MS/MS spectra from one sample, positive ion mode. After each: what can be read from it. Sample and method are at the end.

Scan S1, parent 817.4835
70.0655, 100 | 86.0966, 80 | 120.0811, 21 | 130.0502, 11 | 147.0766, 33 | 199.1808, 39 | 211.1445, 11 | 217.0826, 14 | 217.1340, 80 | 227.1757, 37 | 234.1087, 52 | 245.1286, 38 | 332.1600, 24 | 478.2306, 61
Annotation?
Tentative composition C40H65N8O10+. Estimated probability 0.66. Retention 217 s.

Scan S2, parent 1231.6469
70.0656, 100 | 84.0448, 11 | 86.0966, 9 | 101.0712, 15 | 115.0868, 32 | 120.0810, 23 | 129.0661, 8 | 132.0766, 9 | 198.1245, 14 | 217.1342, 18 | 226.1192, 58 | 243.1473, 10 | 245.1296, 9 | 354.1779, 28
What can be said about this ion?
Small ions: 120.0810 C8H10N+, 115.0868 C5H11N2O+, 101.0712 C4H9N2O+, 84.0448 C4H6NO+, 70.0656 C4H8N+. Possible markers: 120.0810 (phenylalanine immonium), 70.0656 (proline immonium). No formula scored well. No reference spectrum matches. Retention 227 s.

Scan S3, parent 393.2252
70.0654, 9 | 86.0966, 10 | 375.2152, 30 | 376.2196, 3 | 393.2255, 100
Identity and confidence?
Losses from the precursor: H2O to 375.2152. Small ions: 86.0966 C5H12N+, 70.0654 C4H8N+. Possible markers: 86.0966 (leucine or isoleucine immonium), 70.0654 (proline immonium). No formula scored well. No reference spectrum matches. Retention 234 s.

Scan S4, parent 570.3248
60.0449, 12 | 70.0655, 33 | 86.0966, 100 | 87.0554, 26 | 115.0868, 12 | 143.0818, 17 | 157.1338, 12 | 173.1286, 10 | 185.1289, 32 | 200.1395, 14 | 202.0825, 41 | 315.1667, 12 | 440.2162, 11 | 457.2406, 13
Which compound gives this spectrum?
Small ions: 157.1338 C8H17N2O+, 143.0818 C6H11N2O2+, 87.0554 C3H7N2O+, 86.0966 C5H12N+, 70.0655 C4H8N+. Possible markers: 70.0655 (proline immonium). No formula scored well. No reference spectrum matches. Retention 233 s.

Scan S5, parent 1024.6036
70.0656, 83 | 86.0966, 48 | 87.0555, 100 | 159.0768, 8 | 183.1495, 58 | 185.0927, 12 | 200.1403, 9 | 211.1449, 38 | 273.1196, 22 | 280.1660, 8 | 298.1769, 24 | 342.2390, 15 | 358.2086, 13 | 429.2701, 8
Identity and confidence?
Small ions: 159.0768 C6H11N2O3+, 87.0555 C3H7N2O+, 86.0966 C5H12N+, 70.0656 C4H8N+. Possible markers: 86.0966 (leucine or isoleucine immonium), 70.0656 (proline immonium). No formula scored well. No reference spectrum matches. Retention 225 s.

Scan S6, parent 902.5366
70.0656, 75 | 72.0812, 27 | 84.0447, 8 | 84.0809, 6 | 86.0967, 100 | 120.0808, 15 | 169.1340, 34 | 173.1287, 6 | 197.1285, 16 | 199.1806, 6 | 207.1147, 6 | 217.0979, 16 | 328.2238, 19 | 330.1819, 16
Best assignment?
Small ions: 169.1340 C9H17N2O+, 120.0808 C8H10N+, 86.0967 C5H12N+, 72.0812 C4H10N+, 70.0656 C4H8N+. Possible markers: 120.0808 (phenylalanine immonium), 86.0967 (leucine or isoleucine immonium), 70.0656 (proline immonium). No formula scored well. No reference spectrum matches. Retention 237 s.

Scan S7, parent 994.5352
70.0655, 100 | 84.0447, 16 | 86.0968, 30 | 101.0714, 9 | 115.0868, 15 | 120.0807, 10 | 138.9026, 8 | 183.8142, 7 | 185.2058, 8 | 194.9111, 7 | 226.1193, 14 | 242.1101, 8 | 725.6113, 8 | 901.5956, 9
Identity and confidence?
C46H73N11NaO12+; most likely C46H73N11O12 as [M+Na]+. No structure assigned. Class: Polypeptides. Another ion of the same compound would help confirm this. Estimated probability 0.84. Retention 218 s.

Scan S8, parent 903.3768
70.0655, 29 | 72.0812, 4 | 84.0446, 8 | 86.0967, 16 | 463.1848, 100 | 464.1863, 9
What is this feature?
Tentatively Diferuloyl putrescine, COc1cc(C=CC(=O)NCCCCNC(=O)C=Cc2ccc(O)c(OC)c2)ccc1O or a related isomer (C24H28N2O6, [2M+Na]+). Another ion of the same compound would help confirm this. Estimated probability 0.62. Retention 221 s.

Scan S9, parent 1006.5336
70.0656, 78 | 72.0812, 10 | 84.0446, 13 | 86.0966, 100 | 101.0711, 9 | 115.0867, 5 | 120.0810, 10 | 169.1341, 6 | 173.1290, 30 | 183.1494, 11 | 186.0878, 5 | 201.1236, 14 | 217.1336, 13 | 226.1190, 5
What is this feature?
Small ions: 173.1290 C8H17N2O2+, 120.0810 C8H10N+, 86.0966 C5H12N+, 84.0446 C4H6NO+, 70.0656 C4H8N+. Possible markers: 86.0966 (leucine or isoleucine immonium), 70.0656 (proline immonium). No formula scored well. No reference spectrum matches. Retention 229 s.

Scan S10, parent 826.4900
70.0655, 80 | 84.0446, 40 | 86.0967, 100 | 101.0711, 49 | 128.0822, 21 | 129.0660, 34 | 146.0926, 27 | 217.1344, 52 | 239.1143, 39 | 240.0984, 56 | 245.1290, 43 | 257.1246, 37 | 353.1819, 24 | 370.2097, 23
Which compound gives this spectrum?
Small ions: 129.0660 C5H9N2O2+, 101.0711 C4H9N2O+, 86.0967 C5H12N+, 84.0446 C4H6NO+, 70.0655 C4H8N+. Possible markers: 86.0967 (leucine or isoleucine immonium), 84.0446 (glutamate or glutamine fragment), 70.0655 (proline immonium). No formula scored well. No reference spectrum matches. Retention 218 s.

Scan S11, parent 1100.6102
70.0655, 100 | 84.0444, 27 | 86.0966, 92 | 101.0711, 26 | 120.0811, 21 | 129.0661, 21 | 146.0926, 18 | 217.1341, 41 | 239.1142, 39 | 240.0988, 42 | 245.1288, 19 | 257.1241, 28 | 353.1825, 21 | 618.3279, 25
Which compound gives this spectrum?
Tentative composition C56H82N11O12+. Another ion of the same compound would help confirm this. Estimated probability 0.52. Retention 223 s.

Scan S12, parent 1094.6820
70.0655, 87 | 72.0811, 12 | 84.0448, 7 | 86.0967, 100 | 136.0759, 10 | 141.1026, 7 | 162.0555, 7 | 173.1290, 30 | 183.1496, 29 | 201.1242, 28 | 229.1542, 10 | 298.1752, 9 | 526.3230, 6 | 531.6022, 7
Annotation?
Small ions: 173.1290 C8H17N2O2+, 136.0759 C8H10NO+, 86.0967 C5H12N+, 72.0811 C4H10N+, 70.0655 C4H8N+. Possible markers: 86.0967 (leucine or isoleucine immonium), 70.0655 (proline immonium). No formula scored well. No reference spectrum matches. Retention 242 s.

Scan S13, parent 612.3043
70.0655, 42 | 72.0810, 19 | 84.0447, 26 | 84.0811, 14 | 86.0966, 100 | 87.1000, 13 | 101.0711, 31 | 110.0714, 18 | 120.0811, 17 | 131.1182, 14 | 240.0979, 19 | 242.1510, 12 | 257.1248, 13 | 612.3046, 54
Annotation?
Small ions: 101.0711 C4H9N2O+, 86.0966 C5H12N+, 84.0447 C4H6NO+, 72.0810 C4H10N+, 70.0655 C4H8N+. Possible markers: 86.0966 (leucine or isoleucine immonium), 84.0447 (glutamate or glutamine fragment), 70.0655 (proline immonium). No formula scored well. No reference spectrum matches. Retention 231 s.

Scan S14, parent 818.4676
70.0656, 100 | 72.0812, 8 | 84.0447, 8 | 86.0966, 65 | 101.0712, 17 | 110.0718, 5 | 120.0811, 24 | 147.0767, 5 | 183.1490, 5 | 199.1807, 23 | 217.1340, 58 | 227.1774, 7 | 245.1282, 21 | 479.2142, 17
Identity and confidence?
Small ions: 120.0811 C8H10N+, 101.0712 C4H9N2O+, 86.0966 C5H12N+, 72.0812 C4H10N+, 70.0656 C4H8N+. Possible markers: 120.0811 (phenylalanine immonium), 86.0966 (leucine or isoleucine immonium), 70.0656 (proline immonium). No formula scored well. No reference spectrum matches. Retention 223 s.

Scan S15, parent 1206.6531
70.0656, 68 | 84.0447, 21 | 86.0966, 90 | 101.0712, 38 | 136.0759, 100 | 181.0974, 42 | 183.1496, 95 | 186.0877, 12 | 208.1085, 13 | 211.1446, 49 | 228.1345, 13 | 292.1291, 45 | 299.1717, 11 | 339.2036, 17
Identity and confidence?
Small ions: 136.0759 C8H10NO+, 101.0712 C4H9N2O+, 86.0966 C5H12N+, 84.0447 C4H6NO+, 70.0656 C4H8N+. Possible markers: 136.0759 (tyrosine immonium), 86.0966 (leucine or isoleucine immonium), 84.0447 (glutamate or glutamine fragment). No formula scored well. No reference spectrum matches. Retention 228 s.

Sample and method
Species: Mus musculus
Acquired on: Q Exactive
Study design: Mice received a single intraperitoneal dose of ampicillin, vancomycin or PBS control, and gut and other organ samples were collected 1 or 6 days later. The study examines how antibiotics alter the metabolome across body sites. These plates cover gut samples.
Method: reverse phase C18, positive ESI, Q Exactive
Extract: methanol-water (1:1)
Dataset: ABX 3D Mouse Plates 1-16
MassIVE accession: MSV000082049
